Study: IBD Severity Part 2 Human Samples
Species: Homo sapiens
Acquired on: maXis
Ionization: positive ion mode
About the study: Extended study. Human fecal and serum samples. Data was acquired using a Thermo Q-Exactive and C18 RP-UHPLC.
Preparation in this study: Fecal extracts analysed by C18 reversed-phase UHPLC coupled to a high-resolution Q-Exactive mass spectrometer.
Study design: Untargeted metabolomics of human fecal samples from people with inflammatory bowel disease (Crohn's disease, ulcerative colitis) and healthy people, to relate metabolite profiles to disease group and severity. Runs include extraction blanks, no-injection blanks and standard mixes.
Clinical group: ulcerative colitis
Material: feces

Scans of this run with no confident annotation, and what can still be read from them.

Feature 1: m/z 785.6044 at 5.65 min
145.1004=3 309.2574=29 [C23H33+]
310.2601=10 337.2544=11
338.2572=4 355.2635=56 [C24H35O2+]
356.2673=23 357.2723=6
373.2738=100 [C24H37O3+] 374.2771=39
375.2835=8 391.2840=50 [C24H39O4+]
392.2866=27 393.2860=4
Best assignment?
Best ion formula, uncertain: C48H81O8+. A better scan would help confirm this.
Structure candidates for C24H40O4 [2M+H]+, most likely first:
- Deoxycholic acid, CC(CCC(=O)O)C1CCC2C3CCC4CC(O)CCC4(C)C3CC(O)C12C (0.30)
- ChenoDeoxyCholic acid, CC(CCC(=O)O)C1CCC2C3C(O)CC4CC(O)CCC4(C)C3CCC12C (0.09)
- Hyodeoxycholic acid, CC(CCC(=O)O)C1CCC2C3CC(O)C4CC(O)CCC4(C)C3CCC12C (0.04)
- CC(CCC(=O)O)C1CCC2C3CCC4CC(O)CCC4(C)C3C(O)CC12C (0.03)
- not listed (0.54)

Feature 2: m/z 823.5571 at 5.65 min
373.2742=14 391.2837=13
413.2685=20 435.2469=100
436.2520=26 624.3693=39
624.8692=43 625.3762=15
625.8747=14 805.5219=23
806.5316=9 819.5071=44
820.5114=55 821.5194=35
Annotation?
Best ion formula, uncertain: C48H80KO8+. This ion alone may not settle the call.

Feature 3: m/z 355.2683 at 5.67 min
105.0691=21 [C8H9+] 107.0859=28 [C8H11+]
109.0999=20 [C8H13+] 119.0845=20 [C9H11+]
133.0995=17 [C10H13+] 143.0853=18 [C11H11+]
145.1007=100 [C11H13+] 147.1173=22 [C11H15+]
149.1327=40 [C11H17+] 159.1167=24 [C12H15+]
173.1328=23 [C13H17+] 199.1470=52 [C15H19+]
213.1621=27 [C16H21+] 309.2580=69 [C23H33+ (loss of CH2O2)]
Which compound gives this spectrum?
Best ion formula, uncertain: C24H35O2+. Possibly formed in the source.

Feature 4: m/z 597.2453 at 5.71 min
162.1157=35 281.1310=27
400.2508=28 429.2286=27
447.2492=29 [C29H35O4+] 465.0066=27
466.1969=36 488.1829=93
489.1866=53 535.2345=36 [C32H33FN2NaO3+ (loss of CH2O3)]
571.1893=52 572.1898=58
579.2318=100 580.2222=32
Annotation?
The ion is C33H35FN2NaO6+. Class: Pyrroles. This ion alone may not settle the call.

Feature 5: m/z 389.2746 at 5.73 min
105.0692=21 [C8H9+] 107.0848=23 [C8H11+]
119.0847=22 [C9H11+] 133.1007=23 [C10H13+]
145.1009=69 [C11H13+] 147.1159=100 [C11H15+]
159.1164=22 [C12H15+] 199.1479=35 [C15H19+]
211.1475=19 [C16H19+] 213.1640=39 [C16H21+]
307.2421=21 [C23H31+ (loss of CH6O4)] 309.2568=21 [C23H33+ (loss of CH4O4)]
325.2523=60 [C23H33O+ (loss of CH2O2 + H2O)] 353.2468=18 [C24H33O2+ (loss of 2 H2O)]
Best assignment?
Tentatively 3,12-Diketocholanic acid, CC(CCC(=O)O)C1CCC2C3CCC4CC(=O)CCC4(C)C3CC(=O)C12C (C24H36O4, [M+H]+). A better scan would help confirm this.
Structure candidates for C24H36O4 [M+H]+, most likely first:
- 3,12-Diketocholanic acid, CC(CCC(=O)O)C1CCC2C3CCC4CC(=O)CCC4(C)C3CC(=O)C12C (0.61)
- 7,12-Dioxo-5beta-cholan-24-oic acid, CC(CCC(=O)O)C1CCC2C3C(=O)CC4CCCCC4(C)C3CC(=O)C12C (0.03)
- not listed (0.36)

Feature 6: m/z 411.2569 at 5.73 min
119.0848=60 [C9H11+] 121.1001=54 [C9H13+]
131.0871=69 147.1160=68 [C11H15+]
148.1213=56 169.1031=46
185.1307=60 195.1139=49
199.1496=58 213.1614=79
225.1606=65 325.2499=60
355.2709=51 409.2003=100
Identity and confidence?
Best ion formula, uncertain: C24H36NaO4+. A better scan would help confirm this.
Structure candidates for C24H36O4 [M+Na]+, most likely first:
- 3,12-Diketocholanic acid, CC(CCC(=O)O)C1CCC2C3CCC4CC(=O)CCC4(C)C3CC(=O)C12C (0.11)
- Bolandiol dipropionate, CCC(=O)OC1C=C2CCC3C(CCC4(C)C(OC(=O)CC)CCC34)C2CC1 (0.04)
- not listed (0.85)

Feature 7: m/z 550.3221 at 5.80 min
181.0358=3 433.9357=2
447.2447=4 [C27H36NaO4+] 486.2720=3
511.3341=4 514.2929=7
532.3034=77 [C31H43NNaO5+ (loss of H2O)] 533.2458=3
533.3049=34 534.2996=7
535.3181=4 548.2599=4
548.3685=3 550.3150=100 [C31H45NNaO6+ precursor]
Annotation?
Best ion formula, uncertain: C31H45NNaO6+. A better scan would help confirm this.

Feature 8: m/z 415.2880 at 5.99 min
107.0851=9 [C8H11+] 109.0999=5
119.0860=6 [C9H11+] 133.1003=10 [C10H13+]
135.1172=9 [C10H15+] 145.1017=10 [C11H13+]
149.1343=6 157.0996=5
161.1316=9 [C12H17+] 357.2780=9
358.2857=10 395.2201=9
413.2628=27 415.2823=100 [C24H40NaO4+ precursor]
Best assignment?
The ion is C24H40NaO4+. Class: Steroids and steroid derivatives. A better scan would help confirm this.

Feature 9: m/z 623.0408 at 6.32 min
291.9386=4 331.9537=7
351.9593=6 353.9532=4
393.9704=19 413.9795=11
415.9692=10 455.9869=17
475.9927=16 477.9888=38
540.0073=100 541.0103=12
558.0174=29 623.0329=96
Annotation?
Likely inorganic or metal-containing ion. A better scan would help confirm this.

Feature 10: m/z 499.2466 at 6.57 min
101.0581=5 [C5H9O2+] 184.0714=5
238.1039=23 [C16H13FN+] 239.1045=5
306.1293=13 320.1442=36
321.1491=6 338.1553=75
339.1585=19 346.1226=6 [C22H17FNO2+]
380.2019=100 381.2061=33
406.1808=51 407.1836=22
Annotation?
Best ion formula, uncertain: C31H32FN2O3+. A better scan would help confirm this.
Structure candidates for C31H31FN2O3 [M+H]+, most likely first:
- CC(C)c1c(C(=O)Nc2ccccc2)c(-c2ccccc2)c(-c2ccc(F)cc2)n1CCCCC(=O)O (0.39)
- not listed (0.61)

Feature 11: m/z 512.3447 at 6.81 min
107.0849=36 [C8H11+] 109.1004=50 [C8H13+]
121.1008=49 [C9H13+] 135.1157=67 [C10H15+]
136.0390=56 [C7H6NO2+] 149.1325=59 [C11H17+]
163.1478=40 [C12H19+] 177.1276=75 [C12H17O+]
218.0809=38 [C12H12NO3+] 236.0904=58 [C12H14NO4+]
323.2709=55 [C24H35+] 341.2828=63 [C24H37O+]
494.3276=100 [C31H44NO4+ (loss of H2O)] 495.3325=38
Which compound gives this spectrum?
C31H46NO5+; most likely C31H45NO5 as [M+H]+. No structure assigned. Class: Steroids and steroid derivatives. A better scan would help confirm this.
Structure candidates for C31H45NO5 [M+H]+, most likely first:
- CC(CCC(=O)Nc1ccc(O)c(C(=O)O)c1)C1CCC2C3CCC4CC(O)CCC4(C)C3CCC12C (in silico) (0.14)
- CC(CCC(=O)Nc1ccc(O)c(C(=O)O)c1)C1CCC2C3C(O)CC4CCCCC4(C)C3CCC12C (0.03)
- not listed (0.83)

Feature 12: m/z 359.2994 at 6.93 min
79.0536=21 [C6H7+] 81.0694=47 [C6H9+]
93.0691=53 [C7H9+] 95.0849=98 [C7H11+]
105.0690=23 [C8H9+] 107.0852=82 [C8H11+]
109.1008=78 [C8H13+] 119.0848=24 [C9H11+]
121.1007=100 [C9H13+] 133.1003=26 [C10H13+]
135.1160=75 [C10H15+] 147.1155=22 [C11H15+]
149.1317=85 [C11H17+] 163.1477=34 [C12H19+]
Best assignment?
Best ion formula, uncertain: C24H39O2+. A better scan would help confirm this.
Structure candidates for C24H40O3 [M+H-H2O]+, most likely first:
- Lithocholic acid, CC(CCC(=O)O)C1CCC2C3CCC4CC(O)CCC4(C)C3CCC12C (0.39)
- CC(CCC(=O)O)C1CCC2C3CCC4CCCC(O)C4(C)C3CCC12C (0.03)
- CC(CCC1CCC2C3CCC4CC(O)CCC4(C)C3CCC12C)C(=O)O (0.03)
- not listed (0.55)

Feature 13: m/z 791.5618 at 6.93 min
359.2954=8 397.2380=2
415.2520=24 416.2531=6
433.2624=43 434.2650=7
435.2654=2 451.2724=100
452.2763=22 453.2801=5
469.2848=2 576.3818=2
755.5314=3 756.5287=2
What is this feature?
The ion is C48H80KO6+. This ion alone may not settle the call.

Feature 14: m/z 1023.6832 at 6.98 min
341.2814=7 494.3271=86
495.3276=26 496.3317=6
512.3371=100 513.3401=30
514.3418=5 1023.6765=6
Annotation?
Best ion formula, uncertain: C62H91N2O10+. Class: Steroids and steroid derivatives.
Structure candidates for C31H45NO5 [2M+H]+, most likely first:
- CC(CCC(=O)Nc1ccc(O)c(C(=O)O)c1)C1CCC2C3CCC4CC(O)CCC4(C)C3CCC12C (in silico) (0.19)
- not listed (0.81)

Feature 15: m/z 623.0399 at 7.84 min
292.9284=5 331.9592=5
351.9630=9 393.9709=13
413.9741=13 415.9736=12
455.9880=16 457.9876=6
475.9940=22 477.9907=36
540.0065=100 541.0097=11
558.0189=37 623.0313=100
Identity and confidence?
Likely inorganic or metal-containing ion. A better scan would help confirm this.

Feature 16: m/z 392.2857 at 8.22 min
71.0844=4 80.0499=5 [C5H6N+]
83.0859=5 [C6H11+] 95.0858=5 [C7H11+]
108.0434=30 [C6H6NO+] 109.1004=4 [C8H13+]
110.0594=18 [C6H8NO+] 136.0389=100 [C7H6NO2+]
137.0411=10 154.0501=5 [C7H8NO3+]
164.0378=5 248.1310=3
374.2711=7 [C23H36NO3+ (loss of H2O)] 392.2801=12 [C23H38NO4+ precursor]
Identity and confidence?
[M+H]+ of C23H37NO4; probably 5-(hexadecanoylamino)-2-hydroxybenzoic acid, CCCCCCCCCCCCCCCC(=O)Nc1ccc(O)c(C(=O)O)c1 or a near isomer. Class: Benzene and substituted derivatives.
Structure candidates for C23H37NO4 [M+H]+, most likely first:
- 5-(hexadecanoylamino)-2-hydroxybenzoic acid, CCCCCCCCCCCCCCCC(=O)Nc1ccc(O)c(C(=O)O)c1 (0.74)
- not listed (0.26)

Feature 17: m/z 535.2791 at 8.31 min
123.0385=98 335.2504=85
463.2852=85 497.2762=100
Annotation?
Likely siloxane background ion. A better scan would help confirm this.

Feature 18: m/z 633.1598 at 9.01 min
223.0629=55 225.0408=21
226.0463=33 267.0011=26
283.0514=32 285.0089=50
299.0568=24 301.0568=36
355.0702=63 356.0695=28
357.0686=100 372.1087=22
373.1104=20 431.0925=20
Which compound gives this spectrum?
Likely siloxane background ion. A better scan would help confirm this.

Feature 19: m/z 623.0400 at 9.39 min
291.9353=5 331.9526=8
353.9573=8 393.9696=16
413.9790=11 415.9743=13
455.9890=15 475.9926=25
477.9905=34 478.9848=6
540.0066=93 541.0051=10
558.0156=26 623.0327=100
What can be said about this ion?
Likely inorganic or metal-containing ion. A better scan would help confirm this.

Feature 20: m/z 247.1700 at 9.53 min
83.0597=12 [C4H7N2+] 96.9413=6
107.0578=5 124.0867=100 [C6H10N3+]
125.0881=5 135.9697=5
148.0874=14 [C8H10N3+ (loss of C4H9N3)] 165.1168=7
Which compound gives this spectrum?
Best ion formula, uncertain: C12H19N6+.

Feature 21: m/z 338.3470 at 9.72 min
69.0701=94 [C5H9+] 81.0688=55 [C6H9+]
83.0850=100 [C6H11+] 93.0688=50 [C7H9+]
95.0851=79 [C7H11+] 97.0643=54 [C6H9O+]
97.1003=65 [C7H13+] 100.0747=73 [C5H10NO+]
109.1001=49 [C8H13+] 111.0803=44 [C7H11O+]
111.1176=35 [C8H15+] 121.1010=39 [C9H13+]
135.1170=87 [C10H15+] 149.1320=42 [C11H17+]
Best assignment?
C22H44NO+; most likely C22H43NO as [M+H]+. No structure assigned. A better scan would help confirm this.

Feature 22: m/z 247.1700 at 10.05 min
76.9349=6 83.0608=5 [C4H7N2+]
107.0597=10 [C6H7N2+] 116.9735=7
124.0862=100 [C6H10N3+] 125.0911=13
147.0792=6 148.0864=20 [C8H10N3+ (loss of C4H9N3)]
149.0899=9 165.1135=15 [C8H13N4+ (loss of C4H6N2)]
204.8650=6
What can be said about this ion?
Best ion formula, uncertain: C12H19N6+.

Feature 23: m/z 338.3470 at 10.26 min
69.0692=82 [C5H9+] 71.0854=43 [C5H11+]
79.0538=38 [C6H7+] 81.0698=55 [C6H9+]
83.0851=100 [C6H11+] 93.0699=48 [C7H9+]
95.0850=73 [C7H11+] 97.0639=43 [C6H9O+]
97.1013=63 [C7H13+] 100.0744=46 [C5H10NO+]
107.0864=50 [C8H11+] 111.0790=36 [C7H11O+]
135.1159=57 [C10H15+] 149.1323=44 [C11H17+]
What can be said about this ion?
C22H44NO+; most likely C22H43NO as [M+H]+. No structure assigned. A better scan would help confirm this.

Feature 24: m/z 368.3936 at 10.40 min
73.0470=6 88.0751=11 [C4H10NO+]
93.0690=4 [C7H9+] 100.0743=4 [C5H10NO+]
102.0908=10 [C5H12NO+] 114.0906=3 [C6H12NO+]
116.1043=6 117.9588=4
130.1205=3 [C7H16NO+] 193.0870=3
200.2043=4 284.2925=5 [C18H38NO+ (loss of C6H12)]
368.3888=100 [C24H50NO+ precursor]
What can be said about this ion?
Best ion formula, uncertain: C24H50NO+. A better scan would help confirm this.

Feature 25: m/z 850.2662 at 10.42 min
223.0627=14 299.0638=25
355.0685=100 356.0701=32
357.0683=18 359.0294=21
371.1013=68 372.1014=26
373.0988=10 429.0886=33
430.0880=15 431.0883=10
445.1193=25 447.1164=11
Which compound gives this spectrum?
Likely siloxane background ion.

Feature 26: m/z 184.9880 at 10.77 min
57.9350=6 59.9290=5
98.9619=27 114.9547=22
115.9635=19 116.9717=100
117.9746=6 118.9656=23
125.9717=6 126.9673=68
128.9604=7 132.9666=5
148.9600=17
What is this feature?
Likely inorganic or metal-containing ion.

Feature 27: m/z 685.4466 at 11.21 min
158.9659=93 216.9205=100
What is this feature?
The ion is C42H63NaO4P+. This ion alone may not settle the call.

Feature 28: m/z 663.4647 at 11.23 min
158.9624=11 216.9228=10
226.9498=17 439.2024=34 [C26H32O4P+]
440.2091=7 495.2662=99 [C30H40O4P+]
496.2710=43 551.3285=100 [C34H48O4P+]
552.3294=38 553.3338=12
607.3928=42 [C38H56O4P+ (loss of C4H8)] 608.3892=12
609.3849=8 663.4574=20 [C42H64O4P+ precursor]
Which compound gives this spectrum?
Likely Tris(2,4-di-tert-butylphenyl)phosphate, CC(C)(C)c1ccc(OP(=O)(Oc2ccc(C(C)(C)C)cc2C(C)(C)C)Oc2ccc(C(C)(C)C)cc2C(C)(C)C)c(C(C)(C)C)c1 (C42H63O4P, [M+H]+).
Structure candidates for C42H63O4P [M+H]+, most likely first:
- Tris(2,4-di-tert-butylphenyl)phosphate, CC(C)(C)c1ccc(OP(=O)(Oc2ccc(C(C)(C)C)cc2C(C)(C)C)Oc2ccc(C(C)(C)C)cc2C(C)(C)C)c(C(C)(C)C)c1 (0.82)
- not listed (0.18)

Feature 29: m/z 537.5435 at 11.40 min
90.9777=5 123.0416=11 [C7H7O2+]
158.9651=9 177.0159=4
184.8877=4 237.1132=4
267.1271=4 281.2950=12 [C18H37N2+]
282.2783=100 [C18H36NO+] 283.2849=23
284.2907=7 299.3037=18 [C18H39N2O+]
310.3159=5 363.7894=6
Identity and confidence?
Tentatively N-[2-(hexadecanoylamino)ethyl]hexadecanamide, CCCCCCCCCCCCCCCC(=O)NCCNC(=O)CCCCCCCCCCCCCCC or a related isomer (C34H68N2O2, [M+H]+). Class: Fatty Acyls.
Structure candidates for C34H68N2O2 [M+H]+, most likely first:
- N-[2-(hexadecanoylamino)ethyl]hexadecanamide, CCCCCCCCCCCCCCCC(=O)NCCNC(=O)CCCCCCCCCCCCCCC (0.60)
- not listed (0.40)
